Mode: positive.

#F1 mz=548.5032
57.070 Th / 9 <C4H9+>, 71.086 Th / 6 <C5H11+>, 85.101 Th / 5 <C6H13+>, 107.049 Th / 94 <C7H7O+>, 149.060 Th / 100 <C9H9O2+>,
163.111 Th / 12 <C11H15O+>, 167.070 Th / 22 <C9H11O3+>, 205.122 Th / 5 <C13H17O2+>, 219.174 Th / 4
Assignment: Likely Irganox 1076, CCCCCCCCCCCCCCCCCCOC(=O)CCc1cc(C(C)(C)C)c(O)c(C(C)(C)C)c1 or a close isomer (C35H62O3, [M+NH4]+). Likely class: Fatty Acyls. Retention 1170 s.
Structure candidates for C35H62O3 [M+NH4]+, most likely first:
  Irganox 1076, CCCCCCCCCCCCCCCCCCOC(=O)CCc1cc(C(C)(C)C)c(O)c(C(C)(C)C)c1 74%
  none of these 26%

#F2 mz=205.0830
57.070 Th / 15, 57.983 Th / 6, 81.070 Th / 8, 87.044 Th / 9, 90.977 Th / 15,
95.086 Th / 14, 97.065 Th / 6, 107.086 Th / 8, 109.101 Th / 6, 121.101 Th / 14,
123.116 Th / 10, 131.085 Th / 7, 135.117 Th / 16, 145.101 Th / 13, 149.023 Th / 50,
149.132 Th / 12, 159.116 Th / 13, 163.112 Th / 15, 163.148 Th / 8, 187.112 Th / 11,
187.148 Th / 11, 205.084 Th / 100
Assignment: Best ion formula, uncertain: C10H14NaO3+. The call may need more than this one scan. Retention 1170 s.

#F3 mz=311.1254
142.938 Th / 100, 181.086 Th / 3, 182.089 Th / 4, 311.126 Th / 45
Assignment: Best ion formula, uncertain: C17H20NaO4+. This ion alone may not settle the call. Much of the strong signal is not assigned to this ion. Retention 1172 s.

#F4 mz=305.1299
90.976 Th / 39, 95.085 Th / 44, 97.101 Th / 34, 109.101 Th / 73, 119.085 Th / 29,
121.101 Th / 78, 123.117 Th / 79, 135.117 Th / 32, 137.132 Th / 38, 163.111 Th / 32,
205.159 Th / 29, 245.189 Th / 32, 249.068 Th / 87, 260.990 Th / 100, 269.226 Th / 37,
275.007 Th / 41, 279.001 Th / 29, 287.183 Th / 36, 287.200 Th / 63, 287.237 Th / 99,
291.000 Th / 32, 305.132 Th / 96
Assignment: The ion is C12H27NaO3PS+. This ion alone may not settle the call. Retention 1172 s.

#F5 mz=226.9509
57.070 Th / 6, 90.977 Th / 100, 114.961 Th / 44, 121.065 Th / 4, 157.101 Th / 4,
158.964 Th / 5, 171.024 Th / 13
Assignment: Reads as salt cluster ion (C3H3O6Na4+). Retention 1173 s.

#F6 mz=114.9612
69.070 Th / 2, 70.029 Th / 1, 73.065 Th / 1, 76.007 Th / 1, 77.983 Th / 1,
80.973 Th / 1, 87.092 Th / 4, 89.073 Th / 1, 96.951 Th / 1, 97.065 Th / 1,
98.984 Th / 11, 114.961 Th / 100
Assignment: Precursor loses H2O to 96.951. No confident formula. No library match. Retention 1174 s.

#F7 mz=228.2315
57.070 Th / 10 <C4H9+>, 60.044 Th / 100 <C2H6NO+>, 71.086 Th / 3, 74.045 Th / 3, 85.101 Th / 6 <C6H13+>,
90.063 Th / 4, 90.977 Th / 19, 91.980 Th / 8, 114.961 Th / 12, 116.836 Th / 4,
122.068 Th / 5, 158.105 Th / 4, 165.159 Th / 4, 196.064 Th / 23, 200.230 Th / 4,
228.232 Th / 57 <C14H30NO+ precursor>
Assignment: C14H30NO+; most likely C14H29NO as [M+H]+. No structure assigned. Retention 1177 s.
Structure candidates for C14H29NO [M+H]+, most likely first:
  N-dodecylacetamide, CCCCCCCCCCCCNC(C)=O 28%
  none of these 72%

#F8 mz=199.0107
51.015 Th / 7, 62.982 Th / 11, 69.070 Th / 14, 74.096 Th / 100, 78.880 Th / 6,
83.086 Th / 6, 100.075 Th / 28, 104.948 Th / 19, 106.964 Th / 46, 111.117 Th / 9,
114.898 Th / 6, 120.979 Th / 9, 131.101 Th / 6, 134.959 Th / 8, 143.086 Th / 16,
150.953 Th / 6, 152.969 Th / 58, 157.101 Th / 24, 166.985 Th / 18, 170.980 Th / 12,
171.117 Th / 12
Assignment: Reads as nickel adduct ion (NiC4H13O5+). Retention 1179 s.

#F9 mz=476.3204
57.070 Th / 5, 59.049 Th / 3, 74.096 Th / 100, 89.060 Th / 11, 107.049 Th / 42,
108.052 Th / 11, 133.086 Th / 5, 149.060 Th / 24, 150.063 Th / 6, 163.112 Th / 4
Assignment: By mass alone: 89.060 C4H9O2+, 74.096 C4H12N+, 57.070 C4H9+. No confident formula. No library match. Retention 1180 s.

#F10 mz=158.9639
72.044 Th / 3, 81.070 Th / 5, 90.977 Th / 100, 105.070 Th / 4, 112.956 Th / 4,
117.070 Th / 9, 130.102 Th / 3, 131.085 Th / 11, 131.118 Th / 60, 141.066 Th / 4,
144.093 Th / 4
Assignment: Reads as inorganic or metal-containing ion. A better scan would help confirm this. Retention 1180 s.

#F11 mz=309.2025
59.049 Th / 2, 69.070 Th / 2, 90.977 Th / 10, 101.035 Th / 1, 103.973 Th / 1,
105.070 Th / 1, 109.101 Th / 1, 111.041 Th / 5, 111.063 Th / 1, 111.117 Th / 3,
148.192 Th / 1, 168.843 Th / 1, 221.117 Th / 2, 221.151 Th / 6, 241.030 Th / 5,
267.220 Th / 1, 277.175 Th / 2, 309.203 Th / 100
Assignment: Best ion formula, uncertain: C16H30NaO4+. Retention 1182 s.

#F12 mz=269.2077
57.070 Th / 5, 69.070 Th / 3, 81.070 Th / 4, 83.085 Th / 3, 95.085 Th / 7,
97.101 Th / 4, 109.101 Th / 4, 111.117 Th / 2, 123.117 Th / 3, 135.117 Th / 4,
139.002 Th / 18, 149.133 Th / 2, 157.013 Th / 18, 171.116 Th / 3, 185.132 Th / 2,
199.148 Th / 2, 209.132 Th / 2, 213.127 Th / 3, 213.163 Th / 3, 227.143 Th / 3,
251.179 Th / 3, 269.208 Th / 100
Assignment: Best ion formula, uncertain: C14H30NaO3+. This ion alone may not settle the call. Retention 1183 s.

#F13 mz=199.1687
55.054 Th / 6 <C4H7+>, 62.982 Th / 3, 69.070 Th / 100 <C5H9+>, 71.049 Th / 7 <C4H7O+>, 74.096 Th / 36,
83.085 Th / 6 <C6H11+>, 100.075 Th / 10, 104.948 Th / 5, 106.964 Th / 10, 111.117 Th / 97 <C8H15+ (C4H8O2 lost)>,
134.958 Th / 4, 143.085 Th / 7, 152.969 Th / 14, 157.101 Th / 5, 166.985 Th / 4,
199.170 Th / 4 <C12H23O2+ precursor>
Assignment: C12H23O2+; most likely C12H22O2 as [M+H]+. No structure assigned. Retention 1183 s.

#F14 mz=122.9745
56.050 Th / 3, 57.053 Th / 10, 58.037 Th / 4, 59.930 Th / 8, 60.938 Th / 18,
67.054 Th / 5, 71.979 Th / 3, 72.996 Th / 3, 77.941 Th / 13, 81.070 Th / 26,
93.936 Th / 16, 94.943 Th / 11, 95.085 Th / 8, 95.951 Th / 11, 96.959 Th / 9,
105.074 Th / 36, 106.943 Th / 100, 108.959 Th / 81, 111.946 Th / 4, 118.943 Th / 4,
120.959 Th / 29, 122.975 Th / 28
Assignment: Reads as inorganic or metal-containing ion. Retention 1184 s.

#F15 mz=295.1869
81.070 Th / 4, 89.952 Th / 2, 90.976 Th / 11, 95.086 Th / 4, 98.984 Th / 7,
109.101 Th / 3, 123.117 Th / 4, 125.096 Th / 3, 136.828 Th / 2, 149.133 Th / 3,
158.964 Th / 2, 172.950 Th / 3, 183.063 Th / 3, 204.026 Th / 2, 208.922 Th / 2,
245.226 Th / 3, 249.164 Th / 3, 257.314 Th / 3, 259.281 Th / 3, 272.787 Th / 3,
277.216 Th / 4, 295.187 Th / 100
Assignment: Best ion formula, uncertain: C15H28NaO4+. This ion alone may not settle the call. Retention 1184 s.

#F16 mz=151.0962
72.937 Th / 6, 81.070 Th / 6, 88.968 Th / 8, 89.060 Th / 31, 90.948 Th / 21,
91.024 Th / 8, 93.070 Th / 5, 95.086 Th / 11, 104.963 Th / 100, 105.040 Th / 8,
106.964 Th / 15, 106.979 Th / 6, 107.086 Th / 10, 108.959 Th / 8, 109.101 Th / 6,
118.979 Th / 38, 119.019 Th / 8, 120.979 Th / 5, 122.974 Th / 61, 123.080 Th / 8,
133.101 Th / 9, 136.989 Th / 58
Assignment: C6H15O4+; most likely C6H14O4 as [M+H]+. No structure assigned. Much of the strong signal is not assigned to this ion. Retention 1188 s.

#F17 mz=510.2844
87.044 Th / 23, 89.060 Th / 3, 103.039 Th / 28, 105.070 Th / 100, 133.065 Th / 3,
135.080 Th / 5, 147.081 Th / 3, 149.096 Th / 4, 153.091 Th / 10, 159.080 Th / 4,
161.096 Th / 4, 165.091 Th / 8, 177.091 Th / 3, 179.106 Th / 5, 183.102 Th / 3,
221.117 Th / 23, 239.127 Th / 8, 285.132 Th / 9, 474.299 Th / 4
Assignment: Candidate ion formulas, none certain: C30H40NO6+ 0.60. If C30H40NO6+: fragments: 285.132 C14H21O6+, 239.127 C13H19O4+, 221.117 C13H17O3+, 179.106 C11H15O2+, 165.091 C10H13O2+, 161.096 C11H13O+, 153.091 C9H13O2+, 149.096 C10H13O+, 135.080 C9H11O+, 105.070 C8H9+, 103.039 C4H7O3+, 87.044 C4H7O2+. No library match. Retention 1189 s.

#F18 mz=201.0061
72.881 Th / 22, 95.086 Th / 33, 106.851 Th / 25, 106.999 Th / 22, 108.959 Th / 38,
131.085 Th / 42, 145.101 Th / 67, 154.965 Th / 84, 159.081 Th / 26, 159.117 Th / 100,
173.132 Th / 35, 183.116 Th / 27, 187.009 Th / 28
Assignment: Precursor loses C2H6O to 154.965. No confident formula. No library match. Retention 1189 s.

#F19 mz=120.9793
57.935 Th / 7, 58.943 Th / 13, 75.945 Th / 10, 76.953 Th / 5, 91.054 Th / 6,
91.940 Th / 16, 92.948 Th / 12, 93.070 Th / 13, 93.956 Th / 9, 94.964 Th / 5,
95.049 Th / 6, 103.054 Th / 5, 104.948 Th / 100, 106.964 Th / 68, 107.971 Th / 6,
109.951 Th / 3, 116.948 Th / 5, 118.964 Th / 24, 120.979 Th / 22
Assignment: Reads as inorganic or metal-containing ion. Retention 1190 s.

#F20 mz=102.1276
56.050 Th / 1, 57.070 Th / 1 <C4H9+ (C2H7N lost)>, 58.065 Th / 11 <C3H8N+ (C3H8 lost)>, 72.081 Th / 2 <C4H10N+ (C2H6 lost)>, 74.060 Th / 6,
74.096 Th / 11 <C4H12N+ (C2H4 lost)>, 84.044 Th / 1, 85.028 Th / 1, 102.128 Th / 100 <C6H16N+ precursor>
Assignment: [M+H]+ of C6H15N, probably Triethylamine, CCN(CC)CC. Likely class: Organonitrogen compounds. Retention 1191 s.
Structure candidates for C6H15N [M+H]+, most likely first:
  Triethylamine, CCN(CC)CC 75%
  none of these 25%

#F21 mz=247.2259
57.070 Th / 56 <C4H9+>, 71.085 Th / 65 <C5H11+>, 85.101 Th / 56 <C6H13+>, 89.060 Th / 100, 95.085 Th / 9 <C7H11+>,
107.070 Th / 52 <C4H11O3+>, 108.106 Th / 4, 109.101 Th / 7 <C8H13+>, 133.101 Th / 6, 137.132 Th / 6,
145.101 Th / 5, 147.117 Th / 6, 159.117 Th / 5, 190.206 Th / 5, 201.163 Th / 8,
205.158 Th / 6, 229.158 Th / 11, 229.194 Th / 16, 233.032 Th / 6
Assignment: [M+H]+ of C14H30O3; a weak lead is 2-(2-decoxyethoxy)ethanol, CCCCCCCCCCOCCOCCO or something close to it. Likely class: Organooxygen compounds. Retention 1192 s.
Structure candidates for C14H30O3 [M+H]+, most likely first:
  2-(2-decoxyethoxy)ethanol, CCCCCCCCCCOCCOCCO 67%
  none of these 33%

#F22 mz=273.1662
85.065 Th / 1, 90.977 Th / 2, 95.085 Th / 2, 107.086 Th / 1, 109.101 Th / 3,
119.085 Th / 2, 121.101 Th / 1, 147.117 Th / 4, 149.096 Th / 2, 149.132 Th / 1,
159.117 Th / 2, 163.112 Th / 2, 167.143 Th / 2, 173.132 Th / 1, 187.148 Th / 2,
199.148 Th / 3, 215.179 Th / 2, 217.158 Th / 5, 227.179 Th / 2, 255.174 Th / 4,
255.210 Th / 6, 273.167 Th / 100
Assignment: By mass alone: 173.132 C13H17+, 159.117 C12H15+, 149.132 C11H17+, 147.117 C11H15+, 121.101 C9H13+, 119.085 C9H11+, 109.101 C8H13+, 107.086 C8H11+, 95.085 C7H11+. No confident formula. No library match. Retention 1193 s.

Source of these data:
Instrument: Q Exactive HF
This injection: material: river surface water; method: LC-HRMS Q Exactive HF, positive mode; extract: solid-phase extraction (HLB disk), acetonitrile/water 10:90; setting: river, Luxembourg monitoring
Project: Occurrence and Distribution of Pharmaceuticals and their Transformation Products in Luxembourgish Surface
